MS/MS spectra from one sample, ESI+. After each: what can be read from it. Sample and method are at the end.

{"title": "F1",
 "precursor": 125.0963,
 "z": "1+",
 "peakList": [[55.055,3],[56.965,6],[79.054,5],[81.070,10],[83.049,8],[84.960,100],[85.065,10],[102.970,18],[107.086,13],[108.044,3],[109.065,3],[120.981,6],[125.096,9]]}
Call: Ion C8H13O+, likely [M+H]+ of C8H12O; structure open. Much of the strong signal is not assigned to this ion. Retention 2.4 min.

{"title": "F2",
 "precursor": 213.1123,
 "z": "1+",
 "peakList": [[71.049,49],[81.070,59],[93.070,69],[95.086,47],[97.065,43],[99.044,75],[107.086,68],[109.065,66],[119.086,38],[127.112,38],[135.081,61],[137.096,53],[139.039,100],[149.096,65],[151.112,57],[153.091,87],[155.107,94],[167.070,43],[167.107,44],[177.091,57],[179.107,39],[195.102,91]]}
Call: Neutral losses: H2O to 195.102, C2H4O2 to 153.091, CH2O2 + H2O to 149.096, C5H8O4 to 81.070. By mass alone: 155.107 C9H15O2+, 151.112 C10H15O+, 149.096 C10H13O+, 139.039 C7H7O3+, 137.096 C9H13O+, 135.081 C9H11O+, 127.112 C8H15O+, 119.086 C9H11+, 109.065 C7H9O+, 107.086 C8H11+, 99.044 C5H7O2+, 97.065 C6H9O+, 95.086 C7H11+, 93.070 C7H9+, 81.070 C6H9+, 71.049 C4H7O+. No formula scored well. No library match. Retention 2.4 min.

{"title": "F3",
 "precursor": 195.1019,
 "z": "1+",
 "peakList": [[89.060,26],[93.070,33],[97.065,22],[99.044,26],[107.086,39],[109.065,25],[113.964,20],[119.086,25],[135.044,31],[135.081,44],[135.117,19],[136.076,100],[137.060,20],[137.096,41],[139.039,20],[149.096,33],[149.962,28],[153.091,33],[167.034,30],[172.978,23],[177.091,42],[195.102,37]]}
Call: Ion C11H15O3+, likely [M+H]+ of C11H14O3; structure open. Estimated probability 0.91. Retention 2.4 min.
Peak assignments: 195.102 = precursor; 177.091 = C11H13O2+ loss of H2O; 153.091 = C9H13O2+ loss of C2H2O; 149.096 = C10H13O+ loss of CH2O2; 139.039 = C7H7O3+ loss of C4H8; 137.096 = C9H13O+ loss of C2H2O2; 137.060 = C8H9O2+ loss of C3H6O; 135.081 = C9H11O+ loss of C2H4O2; 135.044 = C8H7O2+ loss of C3H8O; 119.086 = C9H11+ loss of C2H4O3; 109.065 = C7H9O+ loss of C4H6O2; 107.086 = C8H11+ loss of C3H4O3; 99.044 = C5H7O2+ loss of C6H8O; 97.065 = C6H9O+ loss of C5H6O2; 93.070 = C7H9+

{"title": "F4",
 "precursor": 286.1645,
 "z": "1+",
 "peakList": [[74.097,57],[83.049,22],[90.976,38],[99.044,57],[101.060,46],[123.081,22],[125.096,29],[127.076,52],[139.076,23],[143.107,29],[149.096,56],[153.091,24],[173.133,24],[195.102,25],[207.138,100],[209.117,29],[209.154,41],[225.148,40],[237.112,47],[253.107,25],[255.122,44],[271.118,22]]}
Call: Ion formula probably C14H24NO5+. Estimated probability 0.87. Retention 2.5 min.
Peak assignments: 255.122 = C13H19O5+ loss of CH5N; 237.112 = C13H17O4+ loss of CH7NO; 225.148 = C13H21O3+ loss of CH3NO2; 209.154 = C13H21O2+ loss of CH3NO3; 209.117 = C12H17O3+ loss of C2H7NO2; 207.138 = C13H19O2+ loss of CH5NO3; 195.102 = C11H15O3+ loss of C3H9NO2; 173.133 = C13H17+; 153.091 = C9H13O2+; 149.096 = C10H13O+; 143.107 = C8H15O2+; 139.076 = C8H11O2+; 127.076 = C7H11O2+; 125.096 = C8H13O+; 123.081 = C8H11O+; 101.060 = C5H9O2+; 99.044 = C5H7O2+; 83.049 = C5H7O+

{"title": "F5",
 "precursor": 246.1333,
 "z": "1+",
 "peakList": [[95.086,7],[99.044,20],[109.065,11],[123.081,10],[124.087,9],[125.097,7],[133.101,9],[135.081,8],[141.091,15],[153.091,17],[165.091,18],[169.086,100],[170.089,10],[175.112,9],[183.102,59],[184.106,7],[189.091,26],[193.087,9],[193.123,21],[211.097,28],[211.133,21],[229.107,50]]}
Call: Ion C11H20NO5+, likely [M+NH4]+ of C11H16O5; structure open. Estimated probability 0.77. Retention 2.5 min.
Peak assignments: 229.107 = C11H17O5+ loss of NH3; 211.097 = C11H15O4+ loss of H2O + NH3; 193.087 = C11H13O3+ loss of 2 H2O + NH3; 183.102 = C10H15O3+ loss of CH5NO2; 169.086 = C9H13O3+ loss of C2H7NO2; 165.091 = C10H13O2+ loss of CH7NO3; 153.091 = C9H13O2+ loss of C2H7NO3; 141.091 = C8H13O2+; 135.081 = C9H11O+; 133.101 = C10H13+; 125.097 = C8H13O+; 123.081 = C8H11O+; 109.065 = C7H9O+; 99.044 = C5H7O2+; 95.086 = C7H11+

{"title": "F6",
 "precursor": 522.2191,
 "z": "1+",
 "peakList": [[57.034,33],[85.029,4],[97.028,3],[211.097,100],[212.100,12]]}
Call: Ion C22H36NO13+, likely [M+NH4]+ of C22H32O13; structure open. Class: Organooxygen compounds. Estimated probability 0.73. Retention 2.6 min.
Peak assignments: 211.097 = C11H15O4+; 57.034 = C3H5O+

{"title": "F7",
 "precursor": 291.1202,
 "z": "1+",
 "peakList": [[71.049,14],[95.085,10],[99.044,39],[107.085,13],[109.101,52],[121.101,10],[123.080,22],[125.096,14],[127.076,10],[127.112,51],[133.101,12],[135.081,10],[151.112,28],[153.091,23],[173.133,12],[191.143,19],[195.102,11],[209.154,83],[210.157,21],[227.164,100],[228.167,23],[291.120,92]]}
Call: Ion C14H20NaO5+, likely [M+Na]+ of C14H20O5; structure open. Estimated probability 0.73. Retention 2.8 min.
Peak assignments: 291.120 = precursor; 195.102 = C11H15O3+ loss of C3H5NaO2; 173.133 = C13H17+; 153.091 = C9H13O2+; 151.112 = C10H15O+; 135.081 = C9H11O+; 133.101 = C10H13+; 127.112 = C8H15O+; 127.076 = C7H11O2+; 125.096 = C8H13O+; 123.080 = C8H11O+; 121.101 = C9H13+; 109.101 = C8H13+; 107.085 = C8H11+; 99.044 = C5H7O2+; 95.085 = C7H11+; 71.049 = C4H7O+

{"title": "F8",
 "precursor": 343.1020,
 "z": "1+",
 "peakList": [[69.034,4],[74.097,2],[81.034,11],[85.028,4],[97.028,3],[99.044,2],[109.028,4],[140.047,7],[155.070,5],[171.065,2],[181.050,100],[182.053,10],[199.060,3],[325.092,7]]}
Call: Tentatively COc1cc(C(=O)OCC2OC(O)C(O)C(O)C2O)cc(OC)c1O or a related isomer (C15H20O10, [M+H-H2O]+). Class: Tannins. Estimated probability 0.59. Retention 2.8 min.
Peak assignments: 325.092 = C15H17O8+ loss of H2O; 181.050 = C9H9O4+; 155.070 = C8H11O3+; 109.028 = C6H5O2+; 81.034 = C5H5O+
Ranked candidates for C15H20O10 [M+H-H2O]+: COc1cc(C(=O)OCC2OC(O)C(O)C(O)C2O)cc(OC)c1O 59%; Benzoic acid + 1O, 2MeO, O-Hex, COc1cc(C(=O)OC2OC(CO)C(O)C(O)C2O)cc(OC)c1O 5%; other 36%

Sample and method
Species: Homo sapiens
MS platform: Q Exactive
Preparation in this study: Swab extracts dissolved in methanol:water (50:50); 5 ul injection; Q Exactive Thermo mass spectrometer, LC-MS/MS.
Study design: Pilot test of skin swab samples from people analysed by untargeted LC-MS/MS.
Extract: methanol:water (50:50)
Method: Q Exactive, LC-MS/MS
Material: skin swab
Dataset: CMI Loreal pilot swab samples test
Accession: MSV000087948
